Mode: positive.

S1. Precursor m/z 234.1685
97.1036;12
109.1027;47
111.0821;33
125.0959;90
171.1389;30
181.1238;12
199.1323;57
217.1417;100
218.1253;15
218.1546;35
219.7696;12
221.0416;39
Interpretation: Tentatively azelaic acid monoethyl ester, CCOC(=O)CCCCCCCC(=O)O (C11H20O4, [M+NH4]+). This scan alone may not settle the call. tR 4.4 min.
Peak formulas, by exact mass: 125.0959 C8H13O+; 171.1389 C10H19O2+; 181.1238 C11H17O2+; 199.1323 C11H19O3+; 217.1417 C11H21O4+
Structure candidates for C11H20O4 [M+NH4]+, most likely first: 62% azelaic acid monoethyl ester, CCOC(=O)CCCCCCCC(=O)O; 38% other

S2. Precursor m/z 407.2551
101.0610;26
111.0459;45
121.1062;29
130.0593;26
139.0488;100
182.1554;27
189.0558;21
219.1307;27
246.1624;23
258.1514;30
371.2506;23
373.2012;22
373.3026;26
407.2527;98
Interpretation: Small ions: 101.0610 C5H9O2+. tR 4.6 min.

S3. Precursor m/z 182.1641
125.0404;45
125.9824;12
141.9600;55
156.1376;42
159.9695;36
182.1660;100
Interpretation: Best ion formula, uncertain: C10H20N3+. This scan alone may not settle the call. Some main peaks are unassigned, so the spectrum may be mixed. tR 4.5 min.

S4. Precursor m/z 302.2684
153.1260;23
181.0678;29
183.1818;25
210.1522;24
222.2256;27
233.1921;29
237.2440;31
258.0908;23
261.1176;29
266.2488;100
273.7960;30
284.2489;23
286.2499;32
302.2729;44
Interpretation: Best ion formula, uncertain: C17H36NO3+. Some main peaks are unassigned, so the spectrum may be mixed. tR 4.7 min.

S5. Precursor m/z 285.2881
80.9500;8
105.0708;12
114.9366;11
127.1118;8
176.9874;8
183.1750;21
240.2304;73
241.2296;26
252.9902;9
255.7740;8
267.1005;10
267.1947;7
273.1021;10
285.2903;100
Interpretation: C17H37N2O+; most likely C17H36N2O as [M+H]+. No structure assigned. This scan alone may not settle the call. tR 4.8 min.
Peak formulas, by exact mass: 105.0708 C8H9+; 127.1118 C8H15O+; 183.1750 C12H23O+; 240.2304 C15H30NO+; 285.2903 C17H37N2O+ (precursor)
Structure candidates for C17H36N2O [M+H]+, most likely first: 11% N-[3-(Dimethylamino)propyl]dodecanamide, CCCCCCCCCCCC(=O)NCCCN(C)C; 89% other

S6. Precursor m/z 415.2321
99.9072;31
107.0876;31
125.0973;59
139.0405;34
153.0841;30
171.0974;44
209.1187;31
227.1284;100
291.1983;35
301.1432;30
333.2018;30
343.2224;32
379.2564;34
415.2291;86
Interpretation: The ion is C21H35O8+. Another ion of the same compound would help confirm this. Some main peaks are unassigned, so the spectrum may be mixed. tR 4.5 min.

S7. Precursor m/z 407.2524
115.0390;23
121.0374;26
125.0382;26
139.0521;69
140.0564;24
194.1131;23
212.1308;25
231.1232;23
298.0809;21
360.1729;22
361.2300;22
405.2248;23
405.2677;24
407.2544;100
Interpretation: Small ions: 115.0390 C5H7O3+. tR 4.8 min.

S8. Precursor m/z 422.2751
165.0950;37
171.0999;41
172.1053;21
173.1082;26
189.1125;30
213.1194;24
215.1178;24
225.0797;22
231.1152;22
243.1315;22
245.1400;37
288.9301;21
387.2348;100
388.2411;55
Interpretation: The ion is C20H40NO8+. This scan alone may not settle the call. Some main peaks are unassigned, so the spectrum may be mixed. tR 4.3 min.

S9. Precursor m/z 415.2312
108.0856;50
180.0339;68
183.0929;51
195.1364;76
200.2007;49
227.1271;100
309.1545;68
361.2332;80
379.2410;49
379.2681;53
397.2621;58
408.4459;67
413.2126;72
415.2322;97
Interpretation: Best ion formula, uncertain: C21H35O8+. May be an in-source fragment. Some main peaks are unassigned, so the spectrum may be mixed. tR 4.5 min.

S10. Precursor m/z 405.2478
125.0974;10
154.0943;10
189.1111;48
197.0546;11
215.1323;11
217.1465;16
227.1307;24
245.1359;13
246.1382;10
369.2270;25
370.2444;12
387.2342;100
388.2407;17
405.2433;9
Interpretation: Best ion formula, uncertain: C21H35F2O5+. This scan alone may not settle the call. tR 4.3 min.
Peak formulas, by exact mass: 125.0974 C8H13O+; 189.1111 C9H17O4+; 227.1307 C9H20FO5+; 387.2342 C21H33F2O4+; 405.2433 C21H35F2O5+ (precursor)
Structure candidates for C21H34F2O5 [M+H]+, most likely first: 31% cobiprostone, CCC(C)CC(F)(F)C1(O)CCC2C(CC(=O)C2CCCCCCC(=O)O)O1; 69% other

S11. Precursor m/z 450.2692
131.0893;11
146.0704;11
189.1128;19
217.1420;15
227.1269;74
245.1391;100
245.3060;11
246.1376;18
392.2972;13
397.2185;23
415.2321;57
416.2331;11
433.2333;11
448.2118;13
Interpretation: Best ion formula, uncertain: C21H40NO9+. tR 4.4 min.
Peak formulas, by exact mass: 189.1128 C9H17O4+; 217.1420 C11H21O4+; 227.1269 C12H19O4+; 245.1391 C12H21O5+; 397.2185 C21H33O7+; 415.2321 C21H35O8+

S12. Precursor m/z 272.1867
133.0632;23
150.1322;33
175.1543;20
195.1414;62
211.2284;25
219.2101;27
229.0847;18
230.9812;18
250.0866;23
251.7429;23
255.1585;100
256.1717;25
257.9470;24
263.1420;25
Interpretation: Best ion formula, uncertain: C14H26NO4+. This scan alone may not settle the call. Some main peaks are unassigned, so the spectrum may be mixed. tR 4.7 min.

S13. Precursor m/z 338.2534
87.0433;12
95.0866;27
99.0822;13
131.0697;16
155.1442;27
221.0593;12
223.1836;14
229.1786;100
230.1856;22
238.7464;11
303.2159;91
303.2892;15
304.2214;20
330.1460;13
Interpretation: C16H36NO6+; most likely C16H32O6 as [M+NH4]+. No structure assigned. This scan alone may not settle the call. tR 4.9 min.
Peak formulas, by exact mass: 87.0433 C4H7O2+; 95.0866 C7H11+; 131.0697 C6H11O3+; 155.1442 C10H19O+; 229.1786 C13H25O3+; 303.2159 C16H31O5+
Structure candidates for C16H32O6 [M+NH4]+, most likely first: 47% [3-(2,3-dihydroxypropoxy)-2-hydroxypropyl] decanoate, CCCCCCCCCC(=O)OCC(O)COCC(O)CO; 4% [2-(2,3-dihydroxypropoxy)-3-hydroxypropyl] decanoate, CCCCCCCCCC(=O)OCC(CO)OCC(O)CO; 49% other

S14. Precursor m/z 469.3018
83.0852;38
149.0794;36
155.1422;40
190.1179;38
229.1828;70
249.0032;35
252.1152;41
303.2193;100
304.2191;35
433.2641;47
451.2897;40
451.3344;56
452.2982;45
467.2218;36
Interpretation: Mass differences fit H2O to 451.2897. Small ions: 83.0852 C6H11+. tR 4.7 min.

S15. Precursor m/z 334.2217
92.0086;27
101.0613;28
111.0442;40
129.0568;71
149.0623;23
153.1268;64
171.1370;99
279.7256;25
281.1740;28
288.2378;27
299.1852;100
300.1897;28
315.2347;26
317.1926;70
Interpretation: Best ion formula, uncertain: C16H32NO6+. tR 4.7 min.
Peak formulas, by exact mass: 111.0442 C6H7O2+; 153.1268 C10H17O+; 171.1370 C10H19O2+; 281.1740 C16H25O4+; 299.1852 C16H27O5+; 317.1926 C16H29O6+

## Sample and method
Organism or sample type: Homo sapiens
MS platform: maXis
This injection: treatment: common beauty products applied; material: skin swab, Arm; time: week 5.5; clinical group: healthy; method: C18 positive ESI, maXis Q-TOF
Study: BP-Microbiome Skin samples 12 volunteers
